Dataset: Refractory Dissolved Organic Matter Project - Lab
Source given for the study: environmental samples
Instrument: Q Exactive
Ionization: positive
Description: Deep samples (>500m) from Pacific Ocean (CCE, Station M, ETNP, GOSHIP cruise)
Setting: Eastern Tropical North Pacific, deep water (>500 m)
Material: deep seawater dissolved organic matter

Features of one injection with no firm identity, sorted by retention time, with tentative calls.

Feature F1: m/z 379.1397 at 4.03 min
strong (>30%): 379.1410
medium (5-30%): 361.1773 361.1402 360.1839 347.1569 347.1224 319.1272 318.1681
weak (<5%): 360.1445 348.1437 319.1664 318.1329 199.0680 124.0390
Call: Composition C19H23O8+; not identified further. A better scan would help confirm this.

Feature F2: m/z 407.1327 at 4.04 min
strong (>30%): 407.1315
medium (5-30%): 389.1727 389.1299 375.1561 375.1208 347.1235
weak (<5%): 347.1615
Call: Best ion formula, uncertain: C20H23O9+. A better scan would help confirm this.

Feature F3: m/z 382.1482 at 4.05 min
strong (>30%): 382.1468 [C18H24NO8+ precursor] 364.1377 [C18H22NO7+] 350.1227 [C17H20NO7+]
medium (5-30%): 364.1759 350.1608 336.1435 [C17H22NO6+] 332.1118 [C17H18NO6+] 323.1605 323.1247 322.1271 [C16H20NO6+] 318.1324 [C17H20NO5+] 309.1087 308.1128 [C15H18NO6+] 304.1183
Call: Best ion formula, uncertain: C18H24NO8+. A better scan would help confirm this.

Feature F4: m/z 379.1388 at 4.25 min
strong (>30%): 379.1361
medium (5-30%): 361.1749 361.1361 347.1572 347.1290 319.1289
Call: Composition C19H23O8+; not identified further. A better scan would help confirm this.

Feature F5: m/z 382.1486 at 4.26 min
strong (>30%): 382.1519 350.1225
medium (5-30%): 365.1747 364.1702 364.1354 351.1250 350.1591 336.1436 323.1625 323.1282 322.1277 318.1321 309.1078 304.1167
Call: Mass differences fit CH4O to 350.1225, CH2O2 to 336.1436, C2H4O2 to 322.1277, CH2O2 + H2O to 318.1321.

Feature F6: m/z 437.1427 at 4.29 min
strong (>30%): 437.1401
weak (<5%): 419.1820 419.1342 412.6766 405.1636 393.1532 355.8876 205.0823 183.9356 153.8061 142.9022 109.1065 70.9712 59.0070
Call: Best ion formula, uncertain: C21H25O10+. A better scan would help confirm this.

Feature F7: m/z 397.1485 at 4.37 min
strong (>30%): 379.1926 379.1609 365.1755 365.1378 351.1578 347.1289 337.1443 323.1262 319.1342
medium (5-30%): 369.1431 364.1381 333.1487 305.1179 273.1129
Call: Best ion formula, uncertain: C19H25O9+. A better scan would help confirm this.

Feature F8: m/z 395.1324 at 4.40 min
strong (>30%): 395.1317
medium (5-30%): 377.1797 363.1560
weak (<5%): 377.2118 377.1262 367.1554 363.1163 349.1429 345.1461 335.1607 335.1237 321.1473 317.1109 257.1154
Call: Best ion formula, uncertain: C19H23O9+. A better scan would help confirm this.

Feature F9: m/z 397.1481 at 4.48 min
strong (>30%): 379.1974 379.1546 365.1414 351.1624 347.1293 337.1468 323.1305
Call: Best ion formula, uncertain: C19H25O9+. A better scan would help confirm this.

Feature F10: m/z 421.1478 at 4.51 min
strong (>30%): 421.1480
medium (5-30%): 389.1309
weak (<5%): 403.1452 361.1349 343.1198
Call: Composition C21H25O9+; not identified further. A better scan would help confirm this.

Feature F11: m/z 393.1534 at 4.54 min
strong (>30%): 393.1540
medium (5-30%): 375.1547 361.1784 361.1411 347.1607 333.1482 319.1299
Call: Composition C20H25O8+; not identified further. A better scan would help confirm this.

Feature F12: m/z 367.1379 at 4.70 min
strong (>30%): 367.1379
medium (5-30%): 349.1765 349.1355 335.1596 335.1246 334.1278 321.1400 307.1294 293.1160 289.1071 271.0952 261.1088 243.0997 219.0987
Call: Ion C18H23O8+, likely [M+H]+ of C18H22O8; structure open.

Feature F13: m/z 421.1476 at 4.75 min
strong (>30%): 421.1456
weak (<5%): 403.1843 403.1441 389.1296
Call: Composition C21H25O9+; not identified further. A better scan would help confirm this.

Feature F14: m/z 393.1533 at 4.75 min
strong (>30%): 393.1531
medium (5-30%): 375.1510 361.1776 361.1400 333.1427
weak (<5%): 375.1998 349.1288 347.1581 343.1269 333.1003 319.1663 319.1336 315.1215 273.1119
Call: Composition C20H25O8+; not identified further. A better scan would help confirm this.

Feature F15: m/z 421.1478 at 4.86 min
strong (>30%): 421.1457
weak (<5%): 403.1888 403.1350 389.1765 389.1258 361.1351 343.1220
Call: Composition C21H25O9+; not identified further. A better scan would help confirm this.

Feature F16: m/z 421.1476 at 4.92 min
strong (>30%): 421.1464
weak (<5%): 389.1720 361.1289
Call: Composition C21H25O9+; not identified further. A better scan would help confirm this.

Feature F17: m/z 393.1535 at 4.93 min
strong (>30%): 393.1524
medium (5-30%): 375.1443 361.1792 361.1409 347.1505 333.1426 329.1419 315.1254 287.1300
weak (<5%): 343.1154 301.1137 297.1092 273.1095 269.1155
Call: Composition C20H25O8+; not identified further. A better scan would help confirm this.

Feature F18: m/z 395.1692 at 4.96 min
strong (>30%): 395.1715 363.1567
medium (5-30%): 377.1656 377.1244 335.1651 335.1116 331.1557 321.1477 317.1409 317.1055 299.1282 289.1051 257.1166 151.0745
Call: Ion C20H27O8+, likely [M+H]+ of C20H26O8; structure open.

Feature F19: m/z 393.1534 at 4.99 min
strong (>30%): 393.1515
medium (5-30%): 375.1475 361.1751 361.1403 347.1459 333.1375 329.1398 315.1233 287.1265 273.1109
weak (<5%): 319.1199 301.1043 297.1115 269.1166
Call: Composition C20H25O8+; not identified further. A better scan would help confirm this.

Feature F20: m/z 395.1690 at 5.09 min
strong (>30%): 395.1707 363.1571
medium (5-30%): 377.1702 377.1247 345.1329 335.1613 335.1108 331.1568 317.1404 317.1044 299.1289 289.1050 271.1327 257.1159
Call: Composition C20H27O8+; not identified further. A better scan would help confirm this.

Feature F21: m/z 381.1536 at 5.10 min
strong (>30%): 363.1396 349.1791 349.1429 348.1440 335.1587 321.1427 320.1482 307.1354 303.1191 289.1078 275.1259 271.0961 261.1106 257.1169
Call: Not annotated.

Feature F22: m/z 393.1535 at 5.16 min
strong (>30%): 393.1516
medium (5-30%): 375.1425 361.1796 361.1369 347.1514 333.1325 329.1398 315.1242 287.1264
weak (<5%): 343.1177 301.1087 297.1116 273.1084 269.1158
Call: Ion C20H25O8+, likely [M+H]+ of C20H24O8; structure open.

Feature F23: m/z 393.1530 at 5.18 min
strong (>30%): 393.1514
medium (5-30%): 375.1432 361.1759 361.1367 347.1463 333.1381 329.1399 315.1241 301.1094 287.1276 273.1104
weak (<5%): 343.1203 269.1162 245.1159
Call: Ion C20H25O8+, likely [M+H]+ of C20H24O8; structure open.

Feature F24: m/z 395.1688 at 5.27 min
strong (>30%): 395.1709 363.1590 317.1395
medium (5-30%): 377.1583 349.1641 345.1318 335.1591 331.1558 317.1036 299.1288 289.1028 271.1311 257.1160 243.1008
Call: Ion C20H27O8+, likely [M+H]+ of C20H26O8; structure open.

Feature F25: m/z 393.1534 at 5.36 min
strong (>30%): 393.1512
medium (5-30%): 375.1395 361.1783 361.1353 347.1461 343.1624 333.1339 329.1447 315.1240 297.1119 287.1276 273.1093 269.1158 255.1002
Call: Composition C20H25O8+; not identified further. A better scan would help confirm this.

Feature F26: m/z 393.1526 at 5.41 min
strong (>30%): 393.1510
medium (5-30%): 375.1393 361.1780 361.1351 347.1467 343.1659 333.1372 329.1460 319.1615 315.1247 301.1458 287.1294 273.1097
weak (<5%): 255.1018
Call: Composition C20H25O8+; not identified further. A better scan would help confirm this.

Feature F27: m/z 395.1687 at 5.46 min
strong (>30%): 395.1712 [C20H27O8+ precursor] 317.1384
medium (5-30%): 377.1586 [C20H25O7+] 363.1553 349.1660 345.1311 [C19H21O6+] 335.1501 331.1540 303.1227 299.1276 [C18H19O4+] 289.1419 [C17H21O4+] 285.1113 [C17H17O4+] 271.1317 [C17H19O3+] 257.1159 [C16H17O3+]
Call: Ion C20H27O8+, likely [M+H]+ of C20H26O8; structure open.

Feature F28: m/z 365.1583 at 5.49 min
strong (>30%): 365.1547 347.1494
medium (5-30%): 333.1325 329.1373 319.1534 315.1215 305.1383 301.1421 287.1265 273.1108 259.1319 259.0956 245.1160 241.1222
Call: Mass differences fit CH4O to 333.1325, 2 H2O to 329.1373, CH2O2 to 319.1534, CH2O2 + H2O to 301.1421.

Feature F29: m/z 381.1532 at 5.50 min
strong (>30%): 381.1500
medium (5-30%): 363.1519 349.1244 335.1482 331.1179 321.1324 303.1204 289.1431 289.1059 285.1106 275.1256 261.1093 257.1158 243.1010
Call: Mass differences fit CH2O2 to 335.1482, C2H4O2 to 321.1324.
